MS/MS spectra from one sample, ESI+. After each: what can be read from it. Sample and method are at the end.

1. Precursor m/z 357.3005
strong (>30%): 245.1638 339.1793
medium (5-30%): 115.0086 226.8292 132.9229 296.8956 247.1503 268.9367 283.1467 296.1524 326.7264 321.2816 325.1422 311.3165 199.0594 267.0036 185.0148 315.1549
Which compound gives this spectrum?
Ion formula probably C21H41O4+. This scan alone may not settle the call. Much of the strong signal is not assigned to this ion. Eluted at 28.7 min.

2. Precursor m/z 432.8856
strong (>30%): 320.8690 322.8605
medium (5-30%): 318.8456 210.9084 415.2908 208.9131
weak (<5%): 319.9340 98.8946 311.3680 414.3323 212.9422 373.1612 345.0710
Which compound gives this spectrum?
Likely inorganic or metal-containing ion. (p = 0.80). Eluted at 28.7 min.

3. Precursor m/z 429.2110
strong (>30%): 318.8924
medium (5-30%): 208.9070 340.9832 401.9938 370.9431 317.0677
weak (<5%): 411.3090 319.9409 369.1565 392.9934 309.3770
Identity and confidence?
Ion formula probably C20H38NaO4S2+. Another ion of the same compound would help confirm this. Much of the strong signal is not assigned to this ion. Eluted at 28.8 min.

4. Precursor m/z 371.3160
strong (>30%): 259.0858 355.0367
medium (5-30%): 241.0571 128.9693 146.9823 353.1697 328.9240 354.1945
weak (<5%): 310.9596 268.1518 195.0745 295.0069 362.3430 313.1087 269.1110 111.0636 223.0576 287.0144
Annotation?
Ion formula C22H43O4+; adduct and structure open. This scan alone may not settle the call. Much of the strong signal is not assigned to this ion. Eluted at 28.8 min.

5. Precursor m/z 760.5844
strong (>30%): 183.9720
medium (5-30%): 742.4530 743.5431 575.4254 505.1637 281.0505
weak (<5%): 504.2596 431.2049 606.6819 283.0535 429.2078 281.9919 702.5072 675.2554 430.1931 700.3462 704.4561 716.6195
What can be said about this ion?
Ion formula probably C42H83NO8P+. Much of the strong signal is not assigned to this ion. Eluted at 28.8 min.

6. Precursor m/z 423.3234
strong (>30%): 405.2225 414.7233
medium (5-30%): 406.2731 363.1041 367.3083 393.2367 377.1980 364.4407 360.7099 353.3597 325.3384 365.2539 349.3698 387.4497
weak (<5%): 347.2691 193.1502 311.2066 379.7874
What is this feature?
Ion formula probably C27H44NaO2+. Another ion of the same compound would help confirm this. Much of the strong signal is not assigned to this ion. Eluted at 28.9 min.

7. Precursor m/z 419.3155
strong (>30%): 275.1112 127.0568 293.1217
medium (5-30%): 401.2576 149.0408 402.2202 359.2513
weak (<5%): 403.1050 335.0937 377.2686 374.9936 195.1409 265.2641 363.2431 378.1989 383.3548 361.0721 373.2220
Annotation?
Ion formula C26H43O4+; adduct and structure open. This scan alone may not settle the call. Much of the strong signal is not assigned to this ion. Eluted at 28.9 min.

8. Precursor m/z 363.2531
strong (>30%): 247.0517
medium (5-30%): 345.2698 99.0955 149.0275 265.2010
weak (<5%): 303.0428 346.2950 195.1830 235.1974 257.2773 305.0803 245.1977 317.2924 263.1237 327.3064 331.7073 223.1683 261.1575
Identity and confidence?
Ion formula C22H35O4+; adduct and structure open. This scan alone may not settle the call. Much of the strong signal is not assigned to this ion. Eluted at 28.9 min.

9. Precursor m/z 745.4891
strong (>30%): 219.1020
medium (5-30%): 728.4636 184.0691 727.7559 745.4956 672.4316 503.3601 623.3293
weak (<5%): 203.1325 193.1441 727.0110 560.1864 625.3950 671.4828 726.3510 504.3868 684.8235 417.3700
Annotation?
Ion C44H65N4O6+, likely [M+NH4]+ of C44H61N3O6; structure open. Another ion of the same compound would help confirm this. (p = 0.74). Eluted at 29.0 min.
Fragment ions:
  219.1020: C13H15O3+
  728.4636: C44H62N3O6+ (NH3 lost)
  745.4956: C44H65N4O6+ (precursor)

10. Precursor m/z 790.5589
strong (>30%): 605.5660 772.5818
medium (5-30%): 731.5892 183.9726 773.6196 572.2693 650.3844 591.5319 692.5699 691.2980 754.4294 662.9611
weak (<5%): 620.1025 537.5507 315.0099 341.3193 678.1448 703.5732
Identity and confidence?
Ion formula probably C42H81NO10P+. Eluted at 29.0 min.

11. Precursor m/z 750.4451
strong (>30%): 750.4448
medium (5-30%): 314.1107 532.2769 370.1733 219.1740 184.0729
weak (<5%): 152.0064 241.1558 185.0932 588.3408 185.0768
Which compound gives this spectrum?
Ion C44H61N3NaO6+, likely [M+Na]+ of C44H61N3O6; structure open. (p = 0.86). Eluted at 29.1 min.
Fragment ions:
  152.0064: C3H3N3NaO3+
  184.0729: C10H11NNaO+
  185.0932: C11H14NaO+
  219.1740: C15H23O+
  314.1107: C14H17N3NaO4+
  370.1733: C18H25N3NaO4+
  532.2769: C29H39N3NaO5+
  750.4448: C44H61N3NaO6+ (precursor)
Possible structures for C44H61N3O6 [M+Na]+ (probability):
  CC(C)(C)c1cc(Cn2c(=O)n(Cc3cc(C(C)(C)C)c(O)c(C(C)(C)C)c3)c(=O)n(Cc3cc(C(C)(C)C)c(O)c(C(C)(C)C)c3)c2=O)ccc1O, p=24%
  CCCCc1cc(O)ccc1Cn1c(=O)n(Cc2cc(CCCC)c(O)c(CCCC)c2)c(=O)n(Cc2cc(CCCC)c(O)c(CCCC)c2)c1=O, p=3%
  something else, p=73%

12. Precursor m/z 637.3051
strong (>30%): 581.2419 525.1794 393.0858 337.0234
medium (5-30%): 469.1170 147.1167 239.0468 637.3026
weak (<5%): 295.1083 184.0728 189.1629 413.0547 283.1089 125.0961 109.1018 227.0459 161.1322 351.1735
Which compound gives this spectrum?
Ion formula probably C33H51O8P2+. (p = 0.58). Eluted at 29.2 min.
Fragment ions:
  147.1167: C11H15+
  239.0468: C11H12O4P+
  337.0234: C11H15O8P2+
  393.0858: C15H23O8P2+
  469.1170: C21H27O8P2+ (C12H24 lost)
  525.1794: C25H35O8P2+ (C8H16 lost)
  581.2419: C29H43O8P2+ (C4H8 lost)
  637.3026: C33H51O8P2+ (precursor)
Possible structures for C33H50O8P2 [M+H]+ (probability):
  CC(C)(C)c1ccc(OP2(=O)OCC3(CO2)COP(=O)(Oc2ccc(C(C)(C)C)cc2C(C)(C)C)OC3)c(C(C)(C)C)c1, p=28%
  something else, p=72%

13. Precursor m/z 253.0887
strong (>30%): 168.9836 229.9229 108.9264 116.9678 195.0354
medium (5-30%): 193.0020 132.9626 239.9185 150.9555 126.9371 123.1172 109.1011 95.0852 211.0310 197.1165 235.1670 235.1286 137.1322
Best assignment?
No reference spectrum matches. No confident formula. By mass alone: 123.1172 C9H15+, 109.1011 C8H13+, 95.0852 C7H11+. Eluted at 29.4 min.

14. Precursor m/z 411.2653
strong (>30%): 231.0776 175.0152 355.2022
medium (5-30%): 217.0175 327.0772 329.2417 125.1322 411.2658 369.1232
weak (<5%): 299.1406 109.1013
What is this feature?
Ion formula probably C23H40O4P+. (p = 0.66). Eluted at 29.5 min.
Fragment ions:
  125.1322: C9H17+
  175.0152: C6H8O4P+
  231.0776: C10H16O4P+ (C13H24 lost)
  355.2022: C19H32O4P+ (C4H8 lost)
  411.2658: C23H40O4P+ (precursor)
Possible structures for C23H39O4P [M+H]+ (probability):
  CCCCOP(=O)(OCCCC)Oc1ccc(C2CCC(CCC)CC2)cc1 (in silico), p=16%
  something else, p=84%

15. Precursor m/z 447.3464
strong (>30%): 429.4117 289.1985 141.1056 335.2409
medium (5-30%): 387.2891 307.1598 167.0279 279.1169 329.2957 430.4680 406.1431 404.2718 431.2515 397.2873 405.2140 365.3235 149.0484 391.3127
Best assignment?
Ion formula probably C28H47O4+. Much of the strong signal is not assigned to this ion. Eluted at 29.6 min.

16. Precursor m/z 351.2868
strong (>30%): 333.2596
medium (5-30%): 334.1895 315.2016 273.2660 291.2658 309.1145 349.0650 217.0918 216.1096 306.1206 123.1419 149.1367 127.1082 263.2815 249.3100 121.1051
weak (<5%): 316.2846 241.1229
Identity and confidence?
Ion formula probably C20H40NaO3+. This scan alone may not settle the call. Eluted at 29.6 min.

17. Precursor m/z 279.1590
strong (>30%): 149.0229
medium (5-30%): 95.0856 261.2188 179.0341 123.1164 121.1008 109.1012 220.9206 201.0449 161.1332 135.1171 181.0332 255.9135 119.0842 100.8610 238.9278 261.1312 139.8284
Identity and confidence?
Ion C16H23O4+, likely [M+H]+ of C16H22O4; structure open. Class: Benzene and substituted derivatives. (p = 0.88). Eluted at 29.6 min.
Fragment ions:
  95.0856: C7H11+ (C9H12O4 lost)
  109.1012: C8H13+ (C8H10O4 lost)
  121.1008: C9H13+ (C7H10O4 lost)
  123.1164: C9H15+ (C7H8O4 lost)
  135.1171: C10H15+ (C6H8O4 lost)
  149.0229: C8H5O3+ (C8H18O lost)
  161.1332: C12H17+ (C4H6O4 lost)
  179.0341: C9H7O4+ (C7H16 lost)
Possible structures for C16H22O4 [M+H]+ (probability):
  Dibutyl phthalate, CCCCOC(=O)c1ccccc1C(=O)OCCCC, p=9%
  Diisobutyl phthalate, CC(C)COC(=O)c1ccccc1C(=O)OCC(C)C, p=3%
  Octyl hydrogen phthalate, CCCCCCCCOC(=O)c1ccccc1C(=O)O, p=3%
  something else, p=85%

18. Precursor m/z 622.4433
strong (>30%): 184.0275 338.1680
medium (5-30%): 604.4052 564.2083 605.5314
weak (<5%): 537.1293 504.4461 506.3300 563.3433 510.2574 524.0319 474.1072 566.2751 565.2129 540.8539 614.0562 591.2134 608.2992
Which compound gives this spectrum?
Likely the lipid PC 24:0 (C32H65NO8P, [M]+). (p = 0.79). Eluted at 29.7 min.
Fragment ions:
  184.0275: C8H9O3P+•

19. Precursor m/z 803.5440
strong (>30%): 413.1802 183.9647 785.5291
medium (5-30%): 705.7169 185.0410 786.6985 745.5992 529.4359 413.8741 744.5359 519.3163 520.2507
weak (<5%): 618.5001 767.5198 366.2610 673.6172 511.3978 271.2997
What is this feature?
Ion formula probably C48H76NaO8+. This scan alone may not settle the call. Eluted at 29.7 min.

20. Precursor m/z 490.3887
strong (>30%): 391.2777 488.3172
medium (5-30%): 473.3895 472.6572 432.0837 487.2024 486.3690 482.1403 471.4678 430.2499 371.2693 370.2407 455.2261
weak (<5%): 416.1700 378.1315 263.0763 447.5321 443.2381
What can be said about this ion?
Ion formula probably C30H52NO4+. Eluted at 29.8 min.

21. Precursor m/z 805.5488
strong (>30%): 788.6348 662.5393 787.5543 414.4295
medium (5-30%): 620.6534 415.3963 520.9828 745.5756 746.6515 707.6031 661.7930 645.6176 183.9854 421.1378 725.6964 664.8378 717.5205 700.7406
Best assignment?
Ion formula probably C45H78N2O8P+. This scan alone may not settle the call. Eluted at 29.8 min.

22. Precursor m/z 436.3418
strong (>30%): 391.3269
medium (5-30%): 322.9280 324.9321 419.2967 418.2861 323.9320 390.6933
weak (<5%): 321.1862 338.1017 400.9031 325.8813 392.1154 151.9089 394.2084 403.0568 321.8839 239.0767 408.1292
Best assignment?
Ion formula probably C26H46NO4+. Much of the strong signal is not assigned to this ion. Eluted at 29.8 min.

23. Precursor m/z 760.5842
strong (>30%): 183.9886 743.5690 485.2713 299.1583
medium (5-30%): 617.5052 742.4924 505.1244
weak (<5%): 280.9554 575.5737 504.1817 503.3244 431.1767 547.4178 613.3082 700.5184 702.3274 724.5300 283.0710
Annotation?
Ion formula probably C42H83NO8P+. This scan alone may not settle the call. Eluted at 29.9 min.

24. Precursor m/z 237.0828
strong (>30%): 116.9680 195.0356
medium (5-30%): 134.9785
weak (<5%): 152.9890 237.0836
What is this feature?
Probably not a sample metabolite as such: calcium adduct ion, CaC8H21O3S+. (p = 0.93). Eluted at 30.0 min.

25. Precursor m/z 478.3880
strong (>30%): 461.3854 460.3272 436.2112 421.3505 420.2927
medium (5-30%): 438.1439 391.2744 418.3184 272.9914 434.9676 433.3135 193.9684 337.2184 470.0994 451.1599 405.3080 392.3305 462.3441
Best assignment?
Ion formula probably C29H52NO4+. Eluted at 30.1 min.

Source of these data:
Sample origin: Homo sapiens
Instrument: LTQ Orbitrap Velos
Preparation in this study: MPLEx chloroform/methanol extraction of cell monolayers; lipid (organic) phase analysed by LC-MS/MS on an LTQ Orbitrap Velos, positive mode, C18 (HSST3) column.
Method: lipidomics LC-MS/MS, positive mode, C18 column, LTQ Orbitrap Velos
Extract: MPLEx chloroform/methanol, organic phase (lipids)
Material: cultured lung cells, lipid extract
Time: 36 h
Treatment: pandemic H1N1 influenza virus (Cal04)
Strain: Calu-3
Data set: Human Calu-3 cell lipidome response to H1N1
